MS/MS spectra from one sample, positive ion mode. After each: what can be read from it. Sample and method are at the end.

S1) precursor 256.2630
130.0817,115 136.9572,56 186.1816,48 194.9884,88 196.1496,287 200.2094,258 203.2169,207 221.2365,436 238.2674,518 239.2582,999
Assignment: Ion formula probably C16H34NO+. tR 1435 s.

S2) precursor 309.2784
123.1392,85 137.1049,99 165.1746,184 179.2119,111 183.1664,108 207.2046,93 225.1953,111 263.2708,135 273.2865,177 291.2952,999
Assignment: Ion formula probably C20H37O2+. Much of the strong signal is not assigned to this ion. tR 1448 s.

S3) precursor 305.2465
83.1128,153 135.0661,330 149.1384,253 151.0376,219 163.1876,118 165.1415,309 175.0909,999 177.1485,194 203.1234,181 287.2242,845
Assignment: Ion formula C20H33O2+; adduct and structure open. This scan alone may not settle the call. Much of the strong signal is not assigned to this ion. tR 1439 s.

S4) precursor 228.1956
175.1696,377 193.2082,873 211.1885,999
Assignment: Ion formula probably C13H26NO2+. Much of the strong signal is not assigned to this ion. tR 1418 s.

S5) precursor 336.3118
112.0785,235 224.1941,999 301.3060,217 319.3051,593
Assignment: Ion formula C19H38N5+; adduct and structure open. This scan alone may not settle the call. Much of the strong signal is not assigned to this ion. tR 1429 s.

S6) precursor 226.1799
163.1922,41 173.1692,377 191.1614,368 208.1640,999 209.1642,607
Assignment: Ion formula C13H24NO2+; adduct and structure open. This scan alone may not settle the call. Much of the strong signal is not assigned to this ion. tR 1430 s.

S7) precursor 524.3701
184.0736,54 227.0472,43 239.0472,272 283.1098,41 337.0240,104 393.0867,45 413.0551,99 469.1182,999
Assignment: Ion formula C26H55NO7P+; adduct and structure open. Much of the strong signal is not assigned to this ion. tR 1423 s.

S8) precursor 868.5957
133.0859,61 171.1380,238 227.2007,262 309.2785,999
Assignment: Ion C44H86NO15+, likely [M+NH4]+ of C44H82O15; structure open. tR 1394 s.
Ranked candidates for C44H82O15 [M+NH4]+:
- 17% CCCCCCCCC=CCCCCCCCC(=O)OCCOCCOCCOCCOCCOCCOCCOCCOCCOCCOC(=O)CCCCC(=O)O (in silico)
- 83% not listed
Peak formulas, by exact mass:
- m/z 309.2785 C20H37O2+
- m/z 227.2007 C14H27O2+
- m/z 171.1380 C10H19O2+
- m/z 133.0859 C6H13O3+

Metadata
Source: Homo sapiens
Instrument: LTQ Orbitrap Velos
Preparation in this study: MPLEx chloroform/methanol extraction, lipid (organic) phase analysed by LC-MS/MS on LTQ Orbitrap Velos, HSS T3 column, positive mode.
This injection: material: primary human microvascular endothelial cells; time: 24 h; treatment: icMERS-CoV infection; method: lipidomics, positive mode, HSS T3 column, LTQ Orbitrap Velos; extract: MPLEx chloroform phase (lipids)
Dataset: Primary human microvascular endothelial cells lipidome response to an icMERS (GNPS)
